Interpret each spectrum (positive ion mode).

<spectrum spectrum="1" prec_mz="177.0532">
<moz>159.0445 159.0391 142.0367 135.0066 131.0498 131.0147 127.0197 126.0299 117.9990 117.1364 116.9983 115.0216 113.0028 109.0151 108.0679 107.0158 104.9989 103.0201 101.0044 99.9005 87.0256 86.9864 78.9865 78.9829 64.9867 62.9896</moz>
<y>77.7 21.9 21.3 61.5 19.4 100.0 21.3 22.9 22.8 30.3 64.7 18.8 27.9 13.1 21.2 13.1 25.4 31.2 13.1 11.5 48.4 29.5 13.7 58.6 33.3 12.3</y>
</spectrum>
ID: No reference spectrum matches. No formula scored well. Mass differences fit C3H6 to 135.0066. Elutes at 21.6 min. Energy setting: 15.

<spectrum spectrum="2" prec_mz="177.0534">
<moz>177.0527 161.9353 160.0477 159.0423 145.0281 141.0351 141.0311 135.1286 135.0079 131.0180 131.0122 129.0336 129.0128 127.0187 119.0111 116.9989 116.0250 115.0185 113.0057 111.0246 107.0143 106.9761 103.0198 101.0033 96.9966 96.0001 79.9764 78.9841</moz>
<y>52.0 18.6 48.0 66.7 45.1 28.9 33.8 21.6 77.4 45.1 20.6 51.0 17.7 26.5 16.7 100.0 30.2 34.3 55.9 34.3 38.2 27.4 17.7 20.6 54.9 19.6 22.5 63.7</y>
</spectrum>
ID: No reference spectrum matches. No formula scored well. Mass differences fit H2O to 159.0423, CH4O to 145.0281, 2 H2O to 141.0311, C2H6O to 131.0122. Elutes at 21.2 min. Energy setting: 15.

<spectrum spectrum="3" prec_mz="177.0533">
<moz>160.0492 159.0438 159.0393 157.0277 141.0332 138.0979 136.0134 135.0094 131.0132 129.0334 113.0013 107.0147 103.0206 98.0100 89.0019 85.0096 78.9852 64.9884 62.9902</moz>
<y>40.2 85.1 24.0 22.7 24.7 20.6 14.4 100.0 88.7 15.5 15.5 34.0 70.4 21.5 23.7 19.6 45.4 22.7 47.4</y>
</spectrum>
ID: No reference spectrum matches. No formula scored well. Mass differences fit H2O to 159.0438, 2 H2O to 141.0332. Elutes at 21.9 min. Energy setting: 15.

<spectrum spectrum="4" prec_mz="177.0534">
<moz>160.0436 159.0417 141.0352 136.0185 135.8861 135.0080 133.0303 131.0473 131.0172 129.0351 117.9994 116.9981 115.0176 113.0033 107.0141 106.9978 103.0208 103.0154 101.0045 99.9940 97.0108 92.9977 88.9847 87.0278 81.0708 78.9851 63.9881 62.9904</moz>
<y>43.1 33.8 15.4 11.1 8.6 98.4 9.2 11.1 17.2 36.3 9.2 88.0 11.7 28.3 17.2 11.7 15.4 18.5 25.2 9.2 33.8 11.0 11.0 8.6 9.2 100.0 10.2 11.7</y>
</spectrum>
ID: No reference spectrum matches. No formula scored well. Mass differences fit H2O to 159.0417, CH2O2 to 131.0473. Elutes at 21.4 min. Energy setting: 15.

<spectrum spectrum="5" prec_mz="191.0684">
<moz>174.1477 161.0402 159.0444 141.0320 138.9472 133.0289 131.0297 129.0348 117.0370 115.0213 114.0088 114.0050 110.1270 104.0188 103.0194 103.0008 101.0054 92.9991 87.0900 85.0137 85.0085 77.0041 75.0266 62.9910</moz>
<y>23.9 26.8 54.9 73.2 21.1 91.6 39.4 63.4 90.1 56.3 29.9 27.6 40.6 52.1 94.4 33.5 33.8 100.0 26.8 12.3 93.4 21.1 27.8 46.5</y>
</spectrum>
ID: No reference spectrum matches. No formula scored well. Elutes at 21.9 min. Energy setting: 15.

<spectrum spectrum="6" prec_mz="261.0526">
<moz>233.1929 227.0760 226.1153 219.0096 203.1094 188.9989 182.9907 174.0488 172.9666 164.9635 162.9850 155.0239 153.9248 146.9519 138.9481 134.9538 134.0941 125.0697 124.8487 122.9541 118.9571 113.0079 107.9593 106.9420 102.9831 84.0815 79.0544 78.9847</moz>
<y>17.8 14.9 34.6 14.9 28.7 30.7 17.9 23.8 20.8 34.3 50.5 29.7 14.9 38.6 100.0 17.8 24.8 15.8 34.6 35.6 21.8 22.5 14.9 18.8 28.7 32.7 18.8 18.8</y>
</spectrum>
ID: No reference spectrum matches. No formula scored well. Elutes at 21.9 min. Energy setting: 15.

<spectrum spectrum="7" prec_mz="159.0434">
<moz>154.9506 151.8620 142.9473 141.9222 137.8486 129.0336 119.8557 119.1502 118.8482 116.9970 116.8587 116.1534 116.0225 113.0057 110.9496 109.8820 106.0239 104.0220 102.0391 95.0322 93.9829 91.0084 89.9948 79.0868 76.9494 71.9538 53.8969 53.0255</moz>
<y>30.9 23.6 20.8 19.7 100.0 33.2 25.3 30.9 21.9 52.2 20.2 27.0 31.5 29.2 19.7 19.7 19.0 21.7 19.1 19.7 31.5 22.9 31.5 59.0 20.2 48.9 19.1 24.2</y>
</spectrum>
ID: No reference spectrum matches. No formula scored well. Mass differences fit CH2O to 129.0336, C3H6 to 116.9970, SO3 to 79.0868. Elutes at 21.2 min. Energy setting: 15.

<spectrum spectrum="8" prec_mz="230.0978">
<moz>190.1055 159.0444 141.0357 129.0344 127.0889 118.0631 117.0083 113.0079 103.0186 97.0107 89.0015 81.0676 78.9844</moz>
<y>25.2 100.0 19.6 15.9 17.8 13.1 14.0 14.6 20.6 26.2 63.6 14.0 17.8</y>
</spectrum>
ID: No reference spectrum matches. Formula candidates: C9H16N3O2S+ 0.09. Elutes at 21.6 min. Energy setting: 15.

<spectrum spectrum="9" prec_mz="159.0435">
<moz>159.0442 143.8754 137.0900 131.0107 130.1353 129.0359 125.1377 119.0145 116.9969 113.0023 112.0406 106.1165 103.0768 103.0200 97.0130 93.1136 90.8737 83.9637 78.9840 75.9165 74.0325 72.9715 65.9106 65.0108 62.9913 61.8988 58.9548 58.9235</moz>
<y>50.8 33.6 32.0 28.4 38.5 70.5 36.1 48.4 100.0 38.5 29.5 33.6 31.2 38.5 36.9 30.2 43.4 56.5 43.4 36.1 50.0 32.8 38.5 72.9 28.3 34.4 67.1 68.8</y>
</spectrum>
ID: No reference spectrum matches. No formula scored well. Mass differences fit C2H4 to 131.0107, C3H6 to 116.9969, C2H6O to 113.0023. Elutes at 21.9 min. Energy setting: 15.

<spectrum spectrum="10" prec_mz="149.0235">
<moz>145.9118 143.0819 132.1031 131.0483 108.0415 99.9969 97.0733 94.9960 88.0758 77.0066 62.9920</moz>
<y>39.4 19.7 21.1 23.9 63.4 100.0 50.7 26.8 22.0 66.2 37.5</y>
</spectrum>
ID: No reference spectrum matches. No formula scored well. Elutes at 21.1 min. Energy setting: 15.

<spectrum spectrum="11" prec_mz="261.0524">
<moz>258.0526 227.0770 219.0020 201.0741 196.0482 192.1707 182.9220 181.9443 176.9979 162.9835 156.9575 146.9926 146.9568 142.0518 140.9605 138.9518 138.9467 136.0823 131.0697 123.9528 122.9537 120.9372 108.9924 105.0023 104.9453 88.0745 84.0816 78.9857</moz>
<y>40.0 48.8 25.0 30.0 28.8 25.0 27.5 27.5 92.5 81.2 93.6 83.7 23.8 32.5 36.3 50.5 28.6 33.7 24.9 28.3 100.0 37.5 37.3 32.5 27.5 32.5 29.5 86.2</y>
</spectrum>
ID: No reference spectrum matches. No formula scored well. Elutes at 21.5 min. Energy setting: 15.

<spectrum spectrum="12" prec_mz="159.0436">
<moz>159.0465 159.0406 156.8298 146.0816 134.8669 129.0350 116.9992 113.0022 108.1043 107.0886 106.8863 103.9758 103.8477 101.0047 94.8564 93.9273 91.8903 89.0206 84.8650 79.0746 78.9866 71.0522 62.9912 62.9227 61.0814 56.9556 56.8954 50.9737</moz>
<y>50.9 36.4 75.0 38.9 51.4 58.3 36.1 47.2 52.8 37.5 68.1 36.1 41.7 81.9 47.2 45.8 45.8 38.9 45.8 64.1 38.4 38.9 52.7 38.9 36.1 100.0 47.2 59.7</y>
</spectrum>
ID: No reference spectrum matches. No formula scored well. Mass differences fit C2H6O to 113.0022. Elutes at 21.4 min. Energy setting: 15.

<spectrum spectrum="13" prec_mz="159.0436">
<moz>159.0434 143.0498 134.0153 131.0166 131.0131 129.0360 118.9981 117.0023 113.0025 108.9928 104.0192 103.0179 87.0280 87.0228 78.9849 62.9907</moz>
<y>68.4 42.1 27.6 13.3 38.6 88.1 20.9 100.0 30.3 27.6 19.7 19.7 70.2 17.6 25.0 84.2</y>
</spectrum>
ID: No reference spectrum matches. No formula scored well. Mass differences fit C2H4 to 131.0131, C2H6O to 113.0025. Elutes at 21.4 min. Energy setting: 15.

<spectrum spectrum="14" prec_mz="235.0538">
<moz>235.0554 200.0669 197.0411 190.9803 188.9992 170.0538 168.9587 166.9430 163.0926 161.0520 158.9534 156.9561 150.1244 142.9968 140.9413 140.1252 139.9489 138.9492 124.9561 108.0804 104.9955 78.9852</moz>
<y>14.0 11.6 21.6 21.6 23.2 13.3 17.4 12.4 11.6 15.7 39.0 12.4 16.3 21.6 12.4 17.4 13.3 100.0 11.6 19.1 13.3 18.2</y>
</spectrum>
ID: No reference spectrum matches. No formula scored well. Mass differences fit C2H2O3 to 161.0520. Elutes at 21.6 min. Energy setting: 15.

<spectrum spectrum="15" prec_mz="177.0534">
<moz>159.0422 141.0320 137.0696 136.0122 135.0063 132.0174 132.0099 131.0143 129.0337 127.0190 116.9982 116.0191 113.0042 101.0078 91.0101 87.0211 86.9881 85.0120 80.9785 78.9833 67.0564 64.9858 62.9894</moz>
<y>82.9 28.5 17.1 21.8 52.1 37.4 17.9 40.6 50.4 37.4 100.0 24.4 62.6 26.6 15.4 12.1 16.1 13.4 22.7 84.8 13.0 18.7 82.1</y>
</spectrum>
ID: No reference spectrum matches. No formula scored well. Mass differences fit H2O to 159.0422, 2 H2O to 141.0320, C3H6 to 135.0063. Elutes at 21.2 min. Energy setting: 15.

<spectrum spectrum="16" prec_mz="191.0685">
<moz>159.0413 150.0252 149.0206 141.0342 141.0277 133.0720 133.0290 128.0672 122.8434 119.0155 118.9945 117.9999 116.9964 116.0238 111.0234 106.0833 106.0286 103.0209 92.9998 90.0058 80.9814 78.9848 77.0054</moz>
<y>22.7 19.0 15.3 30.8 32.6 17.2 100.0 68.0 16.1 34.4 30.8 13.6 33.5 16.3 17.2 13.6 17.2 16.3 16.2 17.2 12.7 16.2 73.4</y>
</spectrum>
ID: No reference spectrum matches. No formula scored well. Mass differences fit CH4O to 159.0413, C3H6 to 149.0206. Elutes at 21.2 min. Energy setting: 15.

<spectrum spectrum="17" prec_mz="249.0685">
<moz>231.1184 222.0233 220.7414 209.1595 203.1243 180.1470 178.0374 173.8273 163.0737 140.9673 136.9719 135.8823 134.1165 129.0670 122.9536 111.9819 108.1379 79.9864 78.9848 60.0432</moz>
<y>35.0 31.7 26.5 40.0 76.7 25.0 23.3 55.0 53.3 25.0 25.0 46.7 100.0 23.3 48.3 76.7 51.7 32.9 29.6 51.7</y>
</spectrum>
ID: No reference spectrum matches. No formula scored well. Elutes at 21.3 min. Energy setting: 15.

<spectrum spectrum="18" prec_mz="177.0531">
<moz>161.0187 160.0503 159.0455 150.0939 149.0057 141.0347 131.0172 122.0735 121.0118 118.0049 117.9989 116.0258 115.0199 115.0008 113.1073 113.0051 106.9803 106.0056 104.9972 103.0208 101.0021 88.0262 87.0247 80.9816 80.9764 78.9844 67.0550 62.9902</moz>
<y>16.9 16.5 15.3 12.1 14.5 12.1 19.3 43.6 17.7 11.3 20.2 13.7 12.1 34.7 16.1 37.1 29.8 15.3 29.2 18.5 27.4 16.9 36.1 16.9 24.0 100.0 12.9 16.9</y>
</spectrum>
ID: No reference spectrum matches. No formula scored well. Elutes at 21.7 min. Energy setting: 15.

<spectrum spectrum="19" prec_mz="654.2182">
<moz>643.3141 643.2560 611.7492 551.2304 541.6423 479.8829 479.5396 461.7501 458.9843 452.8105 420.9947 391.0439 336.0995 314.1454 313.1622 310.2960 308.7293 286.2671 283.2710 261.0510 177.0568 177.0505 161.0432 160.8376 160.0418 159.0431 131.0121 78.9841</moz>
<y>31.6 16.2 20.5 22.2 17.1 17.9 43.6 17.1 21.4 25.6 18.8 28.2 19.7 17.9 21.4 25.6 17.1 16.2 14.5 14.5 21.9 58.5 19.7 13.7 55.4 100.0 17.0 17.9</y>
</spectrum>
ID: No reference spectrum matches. No formula scored well. Elutes at 21.9 min. Energy setting: 15.

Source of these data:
Mass spectrometer: Waters SYNAPT G2-S
